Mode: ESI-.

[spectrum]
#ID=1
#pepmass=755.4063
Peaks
[59.0137, 756] C2H3O2-
[61.9883, 157]
[71.0138, 480] C3H3O2-
[73.0295, 129] C3H5O2-
[85.0294, 249] C4H5O2-
[87.0088, 74] C3H3O3-
[89.0244, 216] C3H5O3-
[101.0244, 334] C4H5O3-
[113.0244, 249] C5H5O3-
[119.0349, 78] C4H7O4-
[135.0452, 177] C8H7O2-
[161.0243, 226] C9H5O3-
[179.0349, 279] C9H7O4-
[507.3528, 77]
[622.1885, 82]
[651.3953, 1000]
[652.4002, 171]
[669.4063, 683] C32H61O14-
[670.4106, 112]
[711.4163, 426]
[712.4202, 88]
[719.2543, 120]
ID: The ion is C35H63O17-. CE 27.5.

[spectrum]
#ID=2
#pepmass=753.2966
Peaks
[65.0396, 25]
[67.0189, 37]
[85.0294, 41] C4H5O2-
[87.0087, 61] C3H3O3-
[93.0345, 264] C6H5O-
[111.0452, 32]
[134.0373, 85]
[139.0400, 31]
[173.0453, 95] C7H9O5-
[183.0661, 37]
[191.0559, 1000] C7H11O6-
[192.0592, 37]
[193.0502, 52] C10H9O4-
[367.1029, 430]
[368.1061, 41]
ID: Tentative composition C36H49O17-. CE 27.5.

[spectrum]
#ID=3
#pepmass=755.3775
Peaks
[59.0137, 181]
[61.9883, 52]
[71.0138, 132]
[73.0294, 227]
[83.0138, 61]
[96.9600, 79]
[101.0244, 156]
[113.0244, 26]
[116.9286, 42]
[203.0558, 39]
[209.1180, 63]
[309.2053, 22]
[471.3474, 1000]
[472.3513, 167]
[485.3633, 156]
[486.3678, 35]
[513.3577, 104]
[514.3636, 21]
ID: By mass alone: 101.0244 C4H5O3-, 83.0138 C4H3O2-, 73.0294 C3H5O2-, 71.0138 C3H3O2-, 59.0137 C2H3O2-. CE 27.5.

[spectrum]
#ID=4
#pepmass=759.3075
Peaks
[59.0138, 1000] C2H3O2-
[61.9883, 478]
[71.0138, 673] C3H3O2-
[73.0294, 239] C3H5O2-
[83.0138, 94] C4H3O2-
[85.0294, 150] C4H5O2-
[89.0244, 456] C3H5O3-
[101.0244, 422] C4H5O3-
[108.0217, 208] C6H4O2-•
[113.0244, 364] C5H5O3-
[119.0349, 199] C4H7O4-
[135.0451, 242] C8H7O2-
[179.0559, 87] C6H11O6-
[195.1388, 210] C12H19O2-
[315.1082, 570] C14H19O8-
[357.1911, 257]
[375.2021, 553] C18H31O8-
[399.2023, 94] C20H31O8-
[417.2127, 664] C20H33O9-
[418.2164, 76]
[655.2964, 104]
[673.3088, 121] C32H49O15-
ID: Tentative composition C35H51O18-. CE 27.5.

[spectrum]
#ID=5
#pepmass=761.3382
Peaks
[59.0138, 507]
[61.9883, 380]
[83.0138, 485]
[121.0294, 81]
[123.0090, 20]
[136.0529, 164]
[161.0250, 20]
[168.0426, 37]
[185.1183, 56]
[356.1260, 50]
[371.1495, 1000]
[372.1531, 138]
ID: By mass alone: 121.0294 C7H5O2-, 83.0138 C4H3O2-, 59.0138 C2H3O2-. CE 27.5.

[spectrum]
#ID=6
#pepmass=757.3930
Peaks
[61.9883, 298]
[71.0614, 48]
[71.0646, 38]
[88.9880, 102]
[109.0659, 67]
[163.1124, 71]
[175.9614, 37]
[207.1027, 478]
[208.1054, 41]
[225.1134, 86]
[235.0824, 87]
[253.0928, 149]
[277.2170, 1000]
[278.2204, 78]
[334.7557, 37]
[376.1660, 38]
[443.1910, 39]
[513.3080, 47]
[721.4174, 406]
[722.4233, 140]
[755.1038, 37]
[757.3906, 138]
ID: Mass differences fit HCl to 721.4174. By mass alone: 109.0659 C7H9O-. CE 27.5.

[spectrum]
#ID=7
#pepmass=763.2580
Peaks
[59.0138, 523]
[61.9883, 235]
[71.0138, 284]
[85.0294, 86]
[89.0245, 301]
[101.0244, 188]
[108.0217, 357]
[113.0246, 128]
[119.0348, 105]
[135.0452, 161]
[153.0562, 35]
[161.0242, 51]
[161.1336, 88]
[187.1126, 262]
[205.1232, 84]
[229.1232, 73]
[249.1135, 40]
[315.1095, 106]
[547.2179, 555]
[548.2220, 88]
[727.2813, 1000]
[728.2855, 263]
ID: Mass differences fit HCl to 727.2813. By mass alone: 161.1336 C12H17-, 113.0246 C5H5O3-, 101.0244 C4H5O3-, 89.0245 C3H5O3-, 85.0294 C4H5O2-, 71.0138 C3H3O2-, 59.0138 C2H3O2-. Possible markers: 89.0245 (lactate). CE 27.5.

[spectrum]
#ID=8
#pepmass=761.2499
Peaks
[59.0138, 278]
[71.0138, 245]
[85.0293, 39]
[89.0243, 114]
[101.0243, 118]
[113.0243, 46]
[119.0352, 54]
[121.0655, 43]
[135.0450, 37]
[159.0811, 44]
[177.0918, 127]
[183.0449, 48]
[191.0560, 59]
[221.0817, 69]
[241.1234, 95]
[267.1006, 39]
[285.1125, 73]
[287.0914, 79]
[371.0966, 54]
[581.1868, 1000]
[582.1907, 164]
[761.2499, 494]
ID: Mass differences fit C6H12O6 to 581.1868. By mass alone: 119.0352 C4H7O4-, 101.0243 C4H5O3-, 89.0243 C3H5O3-, 71.0138 C3H3O2-, 59.0138 C2H3O2-. CE 27.5.

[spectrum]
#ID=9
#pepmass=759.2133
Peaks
[59.0138, 304] C2H3O2-
[72.9930, 43] C2HO3-
[119.0502, 62] C8H7O-
[123.0452, 44] C7H7O2-
[133.0294, 240] C8H5O2-
[135.0451, 193] C8H7O2-
[147.0451, 743] C9H7O2-
[148.0481, 32]
[150.0323, 42]
[151.0399, 94] C8H7O3-
[161.0243, 1000] C9H5O3-
[162.0278, 46]
[165.0556, 641] C9H9O3-
[166.0591, 32]
[179.0349, 233] C9H7O4-
[203.0349, 76] C11H7O4-
[207.0661, 365] C11H11O4-
[341.0870, 46]
[475.1243, 513] C23H23O11-
[476.1275, 73]
[507.1503, 689] C24H27O12-
[508.1531, 97]
ID: Tentative composition C36H39O18-. CE 27.5.

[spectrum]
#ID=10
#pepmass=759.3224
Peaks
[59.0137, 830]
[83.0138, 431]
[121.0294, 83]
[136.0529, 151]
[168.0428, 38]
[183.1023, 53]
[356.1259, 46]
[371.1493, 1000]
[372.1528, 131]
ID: By mass alone: 121.0294 C7H5O2-, 83.0138 C4H3O2-, 59.0137 C2H3O2-. CE 27.5.

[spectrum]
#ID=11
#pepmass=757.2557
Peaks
[59.0138, 203] C2H3O2-
[71.0138, 172] C3H3O2-
[73.0295, 52] C3H5O2-
[75.0087, 144] C2H3O3-
[85.0293, 33]
[89.0244, 242] C3H5O3-
[99.0087, 103] C4H3O3-
[101.0244, 113] C4H5O3-
[113.0245, 43] C5H5O3-
[119.0502, 866] C8H7O-
[120.0535, 41]
[143.0348, 46] C6H7O4-
[149.0455, 56] C5H9O5-
[161.0462, 30]
[163.0400, 588] C9H7O3-
[164.0431, 31]
[179.0559, 555] C6H11O6-
[191.0561, 56] C7H11O6-
[293.1240, 47] C12H21O8-
[325.0924, 154]
[431.1554, 1000]
[432.1581, 102]
ID: The ion is C34H45O19-. CE 27.5.

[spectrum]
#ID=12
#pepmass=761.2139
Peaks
[59.0138, 194] C2H3O2-
[65.0396, 411] C5H5-
[68.9981, 92] C3HO2-
[69.0346, 90] C4H5O-
[71.0138, 187] C3H3O2-
[93.0346, 90] C6H5O-
[96.9600, 93]
[101.0243, 117] C4H5O3-
[119.0503, 109] C8H7O-
[121.0659, 277] C8H9O-
[139.0400, 612] C7H7O3-
[165.0556, 440] C9H9O3-
[183.0660, 269] C9H11O4-
[209.0451, 143] C10H9O5-
[305.0696, 178]
[345.1188, 174] C15H21O9-
[371.0971, 116]
[389.1083, 259]
[431.1184, 107]
[491.1391, 94]
[717.2238, 135]
[761.2140, 1000] C32H41O21- (precursor)
ID: Tentative composition C32H41O21-. CE 27.5.
Candidates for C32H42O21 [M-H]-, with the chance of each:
- O=C(O)C1=COC(OC2OC(COC(=O)C3=COC(OC4OC(CO)C(O)C(O)C4O)C4C(CO)=CC(O)C34)C(O)C(O)C2O)C2C(CO)=CC(O)C12 (11%)
- something else (89%)

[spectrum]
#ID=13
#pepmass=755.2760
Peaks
[59.0137, 1000] C2H3O2-
[71.0138, 842] C3H3O2-
[73.0294, 95] C3H5O2-
[83.0138, 762] C4H3O2-
[85.0294, 151] C4H5O2-
[87.0087, 79] C3H3O3-
[89.0244, 907] C3H5O3-
[101.0243, 529] C4H5O3-
[113.0245, 339] C5H5O3-
[119.0349, 455] C4H7O4-
[121.0295, 161] C7H5O2-
[125.0244, 220] C6H5O3-
[131.0350, 69] C5H7O4-
[133.0296, 64] C8H5O2-
[136.0529, 238] C8H8O2-•
[143.0348, 161] C6H7O4-
[161.0244, 176] C9H5O3-
[161.0450, 169] C6H9O5-
[179.0559, 542] C6H11O6-
[323.0979, 513]
[371.1494, 423]
[719.2568, 100] C35H43O16-
ID: Likely formula C35H48O18 ([M-H]-, ion C35H47O18-). CE 27.5.

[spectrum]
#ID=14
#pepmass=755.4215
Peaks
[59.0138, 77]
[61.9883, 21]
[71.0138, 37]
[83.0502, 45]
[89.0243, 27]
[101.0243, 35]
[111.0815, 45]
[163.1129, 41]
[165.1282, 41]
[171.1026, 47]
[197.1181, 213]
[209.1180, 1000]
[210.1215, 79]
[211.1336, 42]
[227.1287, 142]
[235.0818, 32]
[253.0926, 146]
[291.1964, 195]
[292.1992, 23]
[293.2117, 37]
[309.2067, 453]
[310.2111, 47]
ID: By mass alone: 59.0138 C2H3O2-. CE 27.5.

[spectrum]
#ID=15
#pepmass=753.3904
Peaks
[59.0137, 923] C2H3O2-
[61.9882, 580]
[71.0137, 422] C3H3O2-
[73.0294, 111] C3H5O2-
[83.0138, 89] C4H3O2-
[85.0294, 239] C4H5O2-
[89.0243, 113] C3H5O3-
[95.0139, 63] C5H3O2-
[101.0244, 345] C4H5O3-
[113.0245, 210] C5H5O3-
[125.0241, 68] C6H5O3-
[161.0240, 70] C9H5O3-
[343.2848, 54]
[505.3383, 91] C26H49O9-
[633.3853, 56] C32H57O12-
[649.3796, 1000]
[650.3838, 209]
[651.3944, 79]
[667.3906, 627] C32H59O14-
[668.3950, 124]
[709.4004, 295]
[710.4012, 78]
ID: The ion is C35H61O17-. CE 27.5.

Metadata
Organism listed for the study: Forsythia viridissima
Mass spectrometer: Q Exactive
Dataset: Reference metabolome of Forsythia viridissima, several tissues, redundant spectra removed
